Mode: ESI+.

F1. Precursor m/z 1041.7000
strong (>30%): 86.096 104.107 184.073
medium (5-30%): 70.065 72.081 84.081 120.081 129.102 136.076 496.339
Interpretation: Low-mass fragments fit 136.076 C8H10NO+, 129.102 C6H13N2O+, 120.081 C8H10N+, 104.107 C5H14NO+, 86.096 C5H12N+, 84.081 C5H10N+, 72.081 C4H10N+, 70.065 C4H8N+. It comes off at 6.3 min.

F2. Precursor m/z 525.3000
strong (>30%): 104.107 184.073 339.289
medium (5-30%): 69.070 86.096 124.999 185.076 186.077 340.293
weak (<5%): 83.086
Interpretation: Probably LPS 18:1, C24H46NO9P, as [M+H]+. What was isolated is the M+1 isotope of that ion. It comes off at 6.2 min.

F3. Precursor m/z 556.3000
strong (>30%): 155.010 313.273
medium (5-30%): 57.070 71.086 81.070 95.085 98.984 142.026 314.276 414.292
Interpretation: Low-mass fragments fit 95.085 C7H11+, 81.070 C6H9+, 71.086 C5H11+, 57.070 C4H9+. It comes off at 6.3 min.

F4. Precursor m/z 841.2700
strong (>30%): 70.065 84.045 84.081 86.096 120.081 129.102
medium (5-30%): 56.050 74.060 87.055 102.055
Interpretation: Low-mass fragments fit 129.102 C6H13N2O+, 120.081 C8H10N+, 102.055 C4H8NO2+, 87.055 C3H7N2O+, 86.096 C5H12N+, 84.081 C5H10N+, 84.045 C4H6NO+, 74.060 C3H8NO+, 70.065 C4H8N+, 56.050 C3H6N+. It comes off at 12.1 min.

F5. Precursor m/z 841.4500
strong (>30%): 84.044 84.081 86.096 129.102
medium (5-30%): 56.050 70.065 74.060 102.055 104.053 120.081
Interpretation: Low-mass fragments fit 129.102 C6H13N2O+, 120.081 C8H10N+, 102.055 C4H8NO2+, 86.096 C5H12N+, 84.081 C5H10N+, 84.044 C4H6NO+, 74.060 C3H8NO+, 70.065 C4H8N+, 56.050 C3H6N+. It comes off at 12.0 min.

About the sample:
Sample origin: Mus musculus
Acquired on: Q Exactive
Preparation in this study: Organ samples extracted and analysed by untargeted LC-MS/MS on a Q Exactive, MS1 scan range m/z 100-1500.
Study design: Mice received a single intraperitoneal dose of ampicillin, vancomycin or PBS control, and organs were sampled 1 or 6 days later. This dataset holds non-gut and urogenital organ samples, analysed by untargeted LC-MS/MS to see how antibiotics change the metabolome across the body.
Sex: female
Material: liver
Study: ABX 3D Mouse Plates 22-28
Repository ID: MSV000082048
